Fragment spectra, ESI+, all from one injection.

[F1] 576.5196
199.1710 (12%) (C12H23O2+); 200.1728 (3%); 227.2009 (100%) (C14H27O2+); 228.2037 (17%); 241.2149 (3%)
Interpretation: Ion formula probably C33H70NO6+. Observed at 13.2 min.

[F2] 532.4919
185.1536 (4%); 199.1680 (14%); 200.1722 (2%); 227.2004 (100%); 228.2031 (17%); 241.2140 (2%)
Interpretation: Tentative formulas, best first: C31H66NO5+ 0.49. Observed at 13.4 min.

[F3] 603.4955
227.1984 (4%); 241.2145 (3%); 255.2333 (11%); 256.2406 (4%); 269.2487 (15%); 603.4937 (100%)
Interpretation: Tentative formulas, best first: C38H67O5+ 0.27. Observed at 13.9 min.

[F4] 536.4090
106.0282 (5%) (C6H4NO+); 164.0850 (4%); 165.0924 (14%) (C10H13O2+); 270.1117 (20%) (C16H16NO3+); 271.1143 (3%); 430.3742 (4%); 536.4081 (100%) (C35H54NO3+ precursor)
Interpretation: [M+H]+ of C35H53NO3; probably Vitamin E Nicotinate, Cc1c(C)c2c(c(C)c1OC(=O)c1cccnc1)CCC(C)(CCCC(C)CCCC(C)CCCC(C)C)O2 or a near isomer. Observed at 13.9 min.
Chance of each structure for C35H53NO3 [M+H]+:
  Vitamin E Nicotinate, Cc1c(C)c2c(c(C)c1OC(=O)c1cccnc1)CCC(C)(CCCC(C)CCCC(C)CCCC(C)C)O2, p=0.71
  Cc1c(C)c2c(c(C)c1OC(=O)c1ccncc1)CCC(C)(CCCC(C)CCCC(C)CCCC(C)C)O2, p=0.05
  CCCCCCCCCCCCCCCCC1(C)CCc2c(C)c(OC(=O)c3cccnc3)c(C)c(C)c2O1, p=0.04
  none of these, p=0.20

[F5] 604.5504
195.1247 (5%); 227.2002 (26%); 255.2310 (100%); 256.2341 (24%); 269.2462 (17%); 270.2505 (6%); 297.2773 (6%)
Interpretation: Tentative formulas, best first: C35H74NO6+ 0.83. The first would be C35H70O6 as [M+NH4]+. If C35H74NO6+: assigned ions: 297.2773 C19H37O2+, 269.2462 C17H33O2+, 255.2310 C16H31O2+, 227.2002 C14H27O2+. Observed at 14.0 min.

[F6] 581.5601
254.2468 (14%) (C16H32NO+); 282.2789 (100%) (C18H36NO+); 283.2791 (25%); 310.3083 (12%) (C20H40NO+); 325.3209 (33%) (C20H41N2O+); 326.3052 (27%) (C20H40NO2+); 343.3305 (47%) (C20H43N2O2+); 344.3324 (10%); 563.5447 (8%) (C36H71N2O2+ loss of H2O); 581.5601 (11%) (C36H73N2O3+ precursor)
Interpretation: Tentatively CCCCCCCCCCCCCCCC(=O)NCCN(CCO)C(=O)CCCCCCCCCCCCCCC or a related isomer (C36H72N2O3, [M+H]+). Likely class: Fatty Acyls. Observed at 15.8 min.
Chance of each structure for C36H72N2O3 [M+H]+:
  CCCCCCCCCCCCCCCC(=O)NCCN(CCO)C(=O)CCCCCCCCCCCCCCC, p=0.57
  none of these, p=0.43

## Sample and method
Study organism: Homo sapiens
MS platform: maXis
Material: child mattress dust
Health: no asthma
Project: Mattress Dust
Accession: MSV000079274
